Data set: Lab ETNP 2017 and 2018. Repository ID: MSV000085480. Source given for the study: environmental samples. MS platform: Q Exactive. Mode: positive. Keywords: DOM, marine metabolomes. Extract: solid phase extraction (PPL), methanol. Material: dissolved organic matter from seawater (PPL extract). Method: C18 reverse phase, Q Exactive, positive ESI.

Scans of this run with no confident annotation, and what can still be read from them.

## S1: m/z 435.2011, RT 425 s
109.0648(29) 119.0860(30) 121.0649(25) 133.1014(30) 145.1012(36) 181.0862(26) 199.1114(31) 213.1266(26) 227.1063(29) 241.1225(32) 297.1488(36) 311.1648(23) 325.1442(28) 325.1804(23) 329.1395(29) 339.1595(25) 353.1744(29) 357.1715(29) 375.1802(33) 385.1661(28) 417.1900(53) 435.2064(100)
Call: Ion C23H31O8+, likely [M+H]+ of C23H30O8; structure open.
Peaks: m/z 109.0648 C7H9O+; m/z 119.0860 C9H11+; m/z 121.0649 C8H9O+; m/z 133.1014 C10H13+; m/z 145.1012 C11H13+; m/z 181.0862 C10H13O3+; m/z 199.1114 C14H15O+; m/z 213.1266 C15H17O+; m/z 227.1063 C15H15O2+; m/z 241.1225 C16H17O2+ (C7H14O6 lost); m/z 297.1488 C19H21O3+ (C4H10O5 lost); m/z 311.1648 C20H23O3+ (C3H8O5 lost); m/z 325.1442 C20H21O4+ (C3H10O4 lost); m/z 325.1804 C21H25O3+ (C2H6O5 lost); m/z 339.1595 C21H23O4+ (C2H8O4 lost); m/z 353.1744 C22H25O4+ (CH6O4 lost); m/z 375.1802 C21H27O6+ (C2H4O2 lost); m/z 417.1900 C23H29O7+ (H2O lost); m/z 435.2064 precursor

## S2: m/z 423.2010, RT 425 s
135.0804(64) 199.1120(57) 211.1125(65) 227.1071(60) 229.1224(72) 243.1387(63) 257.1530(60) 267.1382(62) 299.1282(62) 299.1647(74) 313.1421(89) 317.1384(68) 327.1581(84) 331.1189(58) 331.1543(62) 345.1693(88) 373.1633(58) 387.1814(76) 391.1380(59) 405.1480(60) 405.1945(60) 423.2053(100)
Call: Ion C22H31O8+, likely [M+H]+ of C22H30O8; structure open.
Peaks: m/z 135.0804 C9H11O+; m/z 199.1120 C14H15O+; m/z 211.1125 C15H15O+; m/z 227.1071 C15H15O2+ (C7H16O6 lost); m/z 229.1224 C15H17O2+ (C7H14O6 lost); m/z 243.1387 C16H19O2+ (C6H12O6 lost); m/z 257.1530 C17H21O2+ (C5H10O6 lost); m/z 299.1647 C19H23O3+ (C3H8O5 lost); m/z 317.1384 C18H21O5+ (C4H10O3 lost); m/z 331.1543 C19H23O5+ (C3H8O3 lost); m/z 345.1693 C20H25O5+ (C2H6O3 lost); m/z 387.1814 C22H27O6+ (2 H2O lost); m/z 423.2053 precursor

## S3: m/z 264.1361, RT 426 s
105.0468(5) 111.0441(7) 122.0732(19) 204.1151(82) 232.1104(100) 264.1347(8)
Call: Best ion formula, uncertain: C12H23ClNO3+.
Peaks: m/z 105.0468 C5H10Cl+ (C7H13NO3 lost); m/z 111.0441 C6H7O2+ (C6H16ClNO lost); m/z 122.0732 C5H13ClN+ (C7H10O3 lost); m/z 204.1151 C10H19ClNO+ (C2H4O2 lost); m/z 232.1104 C11H19ClNO2+ (CH4O lost); m/z 264.1347 precursor

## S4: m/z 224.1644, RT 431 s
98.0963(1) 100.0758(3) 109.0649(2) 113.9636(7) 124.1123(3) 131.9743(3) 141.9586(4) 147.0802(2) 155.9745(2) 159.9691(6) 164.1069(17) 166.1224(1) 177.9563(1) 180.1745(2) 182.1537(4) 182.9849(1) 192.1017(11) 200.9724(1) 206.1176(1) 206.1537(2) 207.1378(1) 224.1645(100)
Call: Ion C13H22NO2+, likely [M+H]+ of C13H21NO2; structure open.

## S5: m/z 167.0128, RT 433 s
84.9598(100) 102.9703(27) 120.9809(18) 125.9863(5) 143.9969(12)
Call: Reads as inorganic or metal-containing ion.

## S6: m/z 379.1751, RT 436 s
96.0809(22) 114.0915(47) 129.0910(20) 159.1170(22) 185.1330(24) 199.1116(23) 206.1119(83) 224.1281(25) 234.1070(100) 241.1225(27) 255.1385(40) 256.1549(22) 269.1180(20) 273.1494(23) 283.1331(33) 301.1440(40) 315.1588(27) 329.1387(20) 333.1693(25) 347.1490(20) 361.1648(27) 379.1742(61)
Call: Ion C20H27O7+, likely [M+H]+ of C20H26O7; structure open.
Peaks: m/z 129.0910 C7H13O2+; m/z 159.1170 C12H15+; m/z 185.1330 C14H17+ (C6H10O7 lost); m/z 199.1116 C14H15O+ (C6H12O6 lost); m/z 241.1225 C16H17O2+ (C4H10O5 lost); m/z 255.1385 C17H19O2+ (C3H8O5 lost); m/z 269.1180 C17H17O3+ (C3H10O4 lost); m/z 273.1494 C17H21O3+ (C3H6O4 lost); m/z 283.1331 C18H19O3+ (C2H8O4 lost); m/z 301.1440 C18H21O4+ (C2H6O3 lost); m/z 315.1588 C19H23O4+ (CH2O2 + H2O lost); m/z 329.1387 C19H21O5+ (CH6O2 lost); m/z 333.1693 C19H25O5+ (CH2O2 lost); m/z 347.1490 C19H23O6+ (CH4O lost); m/z 361.1648 C20H25O6+ (H2O lost); m/z 379.1742 precursor

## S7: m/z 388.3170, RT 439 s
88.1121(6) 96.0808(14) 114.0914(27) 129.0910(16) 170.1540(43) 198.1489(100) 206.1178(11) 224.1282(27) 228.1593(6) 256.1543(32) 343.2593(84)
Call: Best ion formula, uncertain: C20H42N3O4+.
Peaks: m/z 88.1121 C5H14N+; m/z 96.0808 C6H10N+; m/z 114.0914 C6H12NO+; m/z 129.0910 C7H13O2+; m/z 170.1540 C10H20NO+; m/z 198.1489 C11H20NO2+ (C9H22N2O2 lost); m/z 206.1178 C12H16NO2+ (C8H26N2O2 lost); m/z 228.1593 C12H22NO3+ (C8H20N2O lost); m/z 343.2593 C18H35N2O4+ (C2H7N lost)

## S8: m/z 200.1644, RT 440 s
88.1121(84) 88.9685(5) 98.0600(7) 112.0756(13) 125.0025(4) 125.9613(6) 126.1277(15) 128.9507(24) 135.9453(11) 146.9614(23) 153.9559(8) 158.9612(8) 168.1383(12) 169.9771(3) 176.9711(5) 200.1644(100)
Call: Ion C11H22NO2+, likely [M+H]+ of C11H21NO2; structure open. This scan alone may not settle the call.
Peaks: m/z 88.1121 C5H14N+ (C6H8O2 lost); m/z 98.0600 C5H8NO+ (C6H14O lost); m/z 112.0756 C6H10NO+ (C5H12O lost); m/z 126.1277 C8H16N+ (C3H6O2 lost); m/z 168.1383 C10H18NO+ (CH4O lost); m/z 200.1644 precursor

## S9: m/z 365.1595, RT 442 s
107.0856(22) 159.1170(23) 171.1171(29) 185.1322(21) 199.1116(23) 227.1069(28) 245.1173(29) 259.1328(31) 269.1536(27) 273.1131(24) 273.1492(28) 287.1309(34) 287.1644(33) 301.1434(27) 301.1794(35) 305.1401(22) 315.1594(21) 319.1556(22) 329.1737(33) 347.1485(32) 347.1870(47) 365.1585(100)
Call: Ion C19H25O7+, likely [M+H]+ of C19H24O7; structure open.
Peaks: m/z 107.0856 C8H11+; m/z 159.1170 C12H15+; m/z 171.1171 C13H15+ (C6H10O7 lost); m/z 185.1322 C14H17+ (C5H8O7 lost); m/z 199.1116 C14H15O+ (C5H10O6 lost); m/z 227.1069 C15H15O2+ (C4H10O5 lost); m/z 245.1173 C15H17O3+ (C4H8O4 lost); m/z 259.1328 C16H19O3+ (C3H6O4 lost); m/z 269.1536 C18H21O2+ (CH4O5 lost); m/z 273.1131 C16H17O4+ (C3H8O3 lost); m/z 273.1492 C17H21O3+ (C2H4O4 lost); m/z 287.1644 C18H23O3+ (CH2O4 lost); m/z 301.1434 C18H21O4+ (CH2O2 + H2O lost); m/z 347.1485 C19H23O6+ (H2O lost); m/z 365.1585 precursor

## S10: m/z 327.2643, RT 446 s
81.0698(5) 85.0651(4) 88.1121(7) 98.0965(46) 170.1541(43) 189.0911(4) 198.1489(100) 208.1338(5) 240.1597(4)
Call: Ion C18H35N2O3+, likely [M+H]+ of C18H34N2O3; structure open.
Peaks: m/z 81.0698 C6H9+; m/z 85.0651 C5H9O+; m/z 88.1121 C5H14N+; m/z 98.0965 C6H12N+; m/z 170.1541 C10H20NO+ (C8H15NO2 lost); m/z 198.1489 C11H20NO2+ (C7H15NO lost); m/z 240.1597 C13H22NO3+ (C5H13N lost)

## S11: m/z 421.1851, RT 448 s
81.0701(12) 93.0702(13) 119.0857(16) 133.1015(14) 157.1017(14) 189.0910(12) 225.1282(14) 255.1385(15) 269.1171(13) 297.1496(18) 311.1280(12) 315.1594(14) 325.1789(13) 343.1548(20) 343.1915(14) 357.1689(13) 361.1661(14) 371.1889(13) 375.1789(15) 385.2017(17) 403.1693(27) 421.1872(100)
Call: Best ion formula, uncertain: C22H29O8+.
Peaks: m/z 81.0701 C6H9+; m/z 93.0702 C7H9+; m/z 119.0857 C9H11+; m/z 133.1015 C10H13+; m/z 157.1017 C12H13+; m/z 189.0910 C12H13O2+; m/z 225.1282 C16H17O+ (C6H12O7 lost); m/z 255.1385 C17H19O2+ (C5H10O6 lost); m/z 269.1171 C17H17O3+ (C5H12O5 lost); m/z 297.1496 C19H21O3+ (C3H8O5 lost); m/z 311.1280 C19H19O4+ (C3H10O4 lost); m/z 315.1594 C19H23O4+ (C3H6O4 lost); m/z 343.1548 C20H23O5+ (C2H6O3 lost); m/z 343.1915 C21H27O4+ (CH2O4 lost); m/z 357.1689 C21H25O5+ (CH2O2 + H2O lost); m/z 421.1872 precursor

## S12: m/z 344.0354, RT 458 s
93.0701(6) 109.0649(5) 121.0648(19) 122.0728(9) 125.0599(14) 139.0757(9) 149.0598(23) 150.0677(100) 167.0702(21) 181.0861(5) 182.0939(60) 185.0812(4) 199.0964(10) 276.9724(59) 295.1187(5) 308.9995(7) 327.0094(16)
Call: Tentative formulas, best first: C14H15ClNO5S+ 0.43. Losses from the precursor: NH3 to 327.0094. Low-mass fragments fit 139.0757 C8H11O2+, 125.0599 C7H9O2+, 121.0648 C8H9O+, 93.0701 C7H9+.

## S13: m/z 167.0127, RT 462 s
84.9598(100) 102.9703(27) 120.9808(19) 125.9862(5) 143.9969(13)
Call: Reads as inorganic or metal-containing ion.

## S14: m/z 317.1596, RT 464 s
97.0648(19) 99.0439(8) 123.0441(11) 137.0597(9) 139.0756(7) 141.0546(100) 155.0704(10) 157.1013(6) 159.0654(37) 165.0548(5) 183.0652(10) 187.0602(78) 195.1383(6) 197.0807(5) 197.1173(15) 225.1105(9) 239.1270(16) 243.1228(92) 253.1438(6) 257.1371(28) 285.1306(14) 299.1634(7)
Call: Ion C15H25O7+, likely [M+H]+ of C15H24O7; structure open.
Peaks: m/z 97.0648 C6H9O+; m/z 99.0439 C5H7O2+; m/z 123.0441 C7H7O2+ (C8H18O5 lost); m/z 137.0597 C8H9O2+ (C7H16O5 lost); m/z 139.0756 C8H11O2+ (C7H14O5 lost); m/z 141.0546 C7H9O3+ (C8H16O4 lost); m/z 155.0704 C8H11O3+ (C7H14O4 lost); m/z 157.1013 C12H13+ (C3H12O7 lost); m/z 159.0654 C7H11O4+ (C8H14O3 lost); m/z 165.0548 C9H9O3+ (C6H16O4 lost); m/z 183.0652 C9H11O4+ (C6H14O3 lost); m/z 187.0602 C8H11O5+ (C7H14O2 lost); m/z 195.1383 C12H19O2+ (C3H6O5 lost); m/z 197.0807 C10H13O4+ (C5H12O3 lost); m/z 197.1173 C11H17O3+ (C4H8O4 lost); m/z 239.1270 C13H19O4+ (C2H6O3 lost); m/z 243.1228 C12H19O5+ (C3H6O2 lost); m/z 253.1438 C14H21O4+ (CH2O2 + H2O lost)

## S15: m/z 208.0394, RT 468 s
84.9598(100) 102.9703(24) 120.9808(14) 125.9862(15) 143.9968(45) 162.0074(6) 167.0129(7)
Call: Probably not a sample metabolite as such: calcium adduct ion, CaC7H10N3O2+.

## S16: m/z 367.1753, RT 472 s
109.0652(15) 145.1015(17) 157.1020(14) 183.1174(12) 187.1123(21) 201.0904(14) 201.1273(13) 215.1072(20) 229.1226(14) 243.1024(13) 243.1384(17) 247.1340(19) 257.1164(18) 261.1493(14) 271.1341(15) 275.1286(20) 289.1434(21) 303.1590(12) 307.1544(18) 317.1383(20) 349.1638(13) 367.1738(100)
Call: Ion C19H27O7+, likely [M+H]+ of C19H26O7; structure open.
Peaks: m/z 109.0652 C7H9O+; m/z 145.1015 C11H13+; m/z 157.1020 C12H13+; m/z 183.1174 C14H15+ (C5H12O7 lost); m/z 187.1123 C13H15O+ (C6H12O6 lost); m/z 201.0904 C13H13O2+ (C6H14O5 lost); m/z 201.1273 C14H17O+ (C5H10O6 lost); m/z 215.1072 C14H15O2+ (C5H12O5 lost); m/z 229.1226 C15H17O2+ (C4H10O5 lost); m/z 243.1384 C16H19O2+ (C3H8O5 lost); m/z 257.1164 C16H17O3+ (C3H10O4 lost); m/z 261.1493 C16H21O3+ (C3H6O4 lost); m/z 275.1286 C16H19O4+ (C3H8O3 lost); m/z 289.1434 C17H21O4+ (C2H6O3 lost); m/z 303.1590 C18H23O4+ (CH2O2 + H2O lost); m/z 307.1544 C17H23O5+ (C2H4O2 lost); m/z 317.1383 C18H21O5+ (CH6O2 lost); m/z 349.1638 C19H25O6+ (H2O lost); m/z 367.1738 precursor

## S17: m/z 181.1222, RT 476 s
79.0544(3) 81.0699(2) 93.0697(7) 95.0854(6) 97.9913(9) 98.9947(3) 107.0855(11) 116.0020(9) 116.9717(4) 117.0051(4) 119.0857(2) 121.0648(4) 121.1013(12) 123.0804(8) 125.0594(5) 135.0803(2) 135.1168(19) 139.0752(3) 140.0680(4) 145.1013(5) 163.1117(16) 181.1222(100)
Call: Likely Dihydroactinidiolide, CC1(C)CCCC2(C)OC(=O)C=C12 (C11H16O2, [M+H]+).
Peaks: m/z 79.0544 C6H7+ (C5H10O2 lost); m/z 81.0699 C6H9+ (C5H8O2 lost); m/z 93.0697 C7H9+ (C4H8O2 lost); m/z 95.0854 C7H11+ (C4H6O2 lost); m/z 107.0855 C8H11+ (C3H6O2 lost); m/z 119.0857 C9H11+ (C2H6O2 lost); m/z 121.0648 C8H9O+ (C3H8O lost); m/z 121.1013 C9H13+ (C2H4O2 lost); m/z 123.0804 C8H11O+ (C3H6O lost); m/z 125.0594 C7H9O2+ (C4H8 lost); m/z 135.0803 C9H11O+ (C2H6O lost); m/z 135.1168 C10H15+ (CH2O2 lost); m/z 139.0752 C8H11O2+ (C3H6 lost); m/z 145.1013 C11H13+ (2 H2O lost); m/z 163.1117 C11H15O+ (H2O lost); m/z 181.1222 precursor
Chance of each structure for C11H16O2 [M+H]+: Dihydroactinidiolide, CC1(C)CCCC2(C)OC(=O)C=C12 80%; other 20%

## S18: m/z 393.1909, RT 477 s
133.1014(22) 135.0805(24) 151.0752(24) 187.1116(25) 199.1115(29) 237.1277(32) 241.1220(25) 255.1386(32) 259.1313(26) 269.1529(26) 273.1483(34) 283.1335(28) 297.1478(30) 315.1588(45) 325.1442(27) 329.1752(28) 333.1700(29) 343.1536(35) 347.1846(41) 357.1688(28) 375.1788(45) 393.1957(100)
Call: Ion C21H29O7+, likely [M+H]+ of C21H28O7; structure open.
Peaks: m/z 133.1014 C10H13+; m/z 135.0805 C9H11O+; m/z 151.0752 C9H11O2+; m/z 187.1116 C13H15O+; m/z 199.1115 C14H15O+ (C7H14O6 lost); m/z 241.1220 C16H17O2+ (C5H12O5 lost); m/z 255.1386 C17H19O2+ (C4H10O5 lost); m/z 269.1529 C18H21O2+ (C3H8O5 lost); m/z 273.1483 C17H21O3+ (C4H8O4 lost); m/z 283.1335 C18H19O3+ (C3H10O4 lost); m/z 297.1478 C19H21O3+ (C2H8O4 lost); m/z 315.1588 C19H23O4+ (C2H6O3 lost); m/z 325.1442 C20H21O4+ (CH8O3 lost); m/z 329.1752 C20H25O4+ (CH2O2 + H2O lost); m/z 333.1700 C19H25O5+ (C2H4O2 lost); m/z 343.1536 C20H23O5+ (CH6O2 lost); m/z 347.1846 C20H27O5+ (CH2O2 lost); m/z 357.1688 C21H25O5+ (2 H2O lost)
Chance of each structure for C21H28O7 [M+H]+: Nothospondin, COC1=C(C)C2CC(=O)OC3CC4C(C)C(O)C(O)C(=O)C4(C)C(C1=O)C32C 6%; Picrasin G, COC1=C(C)C2(O)CC(=O)OC3CC4C(C)CC(O)C(=O)C4(C)C(C1=O)C32C 5%; other 89%

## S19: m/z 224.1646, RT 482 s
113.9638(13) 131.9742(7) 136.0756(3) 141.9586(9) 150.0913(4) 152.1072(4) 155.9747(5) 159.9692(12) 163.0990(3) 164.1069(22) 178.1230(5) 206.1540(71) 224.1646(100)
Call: Ion C13H22NO2+, likely [M+H]+ of C13H21NO2; structure open.
Peaks: m/z 136.0756 C8H10NO+ (C5H12O lost); m/z 150.0913 C9H12NO+ (C4H10O lost); m/z 152.1072 C9H14NO+ (C4H8O lost); m/z 164.1069 C10H14NO+ (C3H8O lost); m/z 178.1230 C11H16NO+ (C2H6O lost); m/z 206.1540 C13H20NO+ (H2O lost); m/z 224.1646 precursor

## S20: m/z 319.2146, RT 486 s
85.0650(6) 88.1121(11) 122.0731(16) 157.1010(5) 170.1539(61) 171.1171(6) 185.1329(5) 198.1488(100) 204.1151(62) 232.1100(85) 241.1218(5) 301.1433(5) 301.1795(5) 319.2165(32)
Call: Low-mass fragments fit 171.1171 C13H15+, 170.1539 C10H20NO+, 157.1010 C12H13+, 88.1121 C5H14N+, 85.0650 C5H9O+.

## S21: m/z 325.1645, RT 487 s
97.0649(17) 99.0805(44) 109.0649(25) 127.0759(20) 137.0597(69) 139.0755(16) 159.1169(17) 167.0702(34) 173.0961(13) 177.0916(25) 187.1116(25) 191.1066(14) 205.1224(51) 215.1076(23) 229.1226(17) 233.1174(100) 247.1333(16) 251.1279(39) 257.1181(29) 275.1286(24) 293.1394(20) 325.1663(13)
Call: Ion C17H25O6+, likely [M+H]+ of C17H24O6; structure open.
Peaks: m/z 97.0649 C6H9O+; m/z 99.0805 C6H11O+; m/z 109.0649 C7H9O+; m/z 127.0759 C7H11O2+ (C10H14O4 lost); m/z 137.0597 C8H9O2+ (C9H16O4 lost); m/z 139.0755 C8H11O2+ (C9H14O4 lost); m/z 159.1169 C12H15+ (C5H10O6 lost); m/z 167.0702 C9H11O3+ (C8H14O3 lost); m/z 173.0961 C12H13O+ (C5H12O5 lost); m/z 177.0916 C11H13O2+ (C6H12O4 lost); m/z 187.1116 C13H15O+ (C4H10O5 lost); m/z 191.1066 C12H15O2+ (C5H10O4 lost); m/z 205.1224 C13H17O2+ (C4H8O4 lost); m/z 215.1076 C14H15O2+ (C3H10O4 lost); m/z 229.1226 C15H17O2+ (C2H8O4 lost); m/z 233.1174 C14H17O3+ (C3H8O3 lost); m/z 247.1333 C15H19O3+ (C2H6O3 lost); m/z 251.1279 C14H19O4+ (C3H6O2 lost); m/z 257.1181 C16H17O3+ (CH8O3 lost); m/z 275.1286 C16H19O4+ (CH6O2 lost); m/z 293.1394 C16H21O5+ (CH4O lost); m/z 325.1663 precursor

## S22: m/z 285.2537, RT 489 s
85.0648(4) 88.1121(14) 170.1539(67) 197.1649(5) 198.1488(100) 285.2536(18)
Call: [M+H]+ of C16H32N2O2; best candidate, uncertain: N,N'-dipentylhexanediamide, CCCCCNC(=O)CCCCC(=O)NCCCCC.
Peaks: m/z 85.0648 C5H9O+; m/z 88.1121 C5H14N+ (C11H19NO2 lost); m/z 170.1539 C10H20NO+ (C6H13NO lost); m/z 197.1649 C11H21N2O+ (C5H12O lost); m/z 198.1488 C11H20NO2+ (C5H13N lost); m/z 285.2536 precursor
Chance of each structure for C16H32N2O2 [M+H]+: N,N'-dipentylhexanediamide, CCCCCNC(=O)CCCCC(=O)NCCCCC 59%; N,N'-bis(3-methylbutyl)hexanediamide, CC(C)CCNC(=O)CCCCC(=O)NCCC(C)C 6%; other 35%
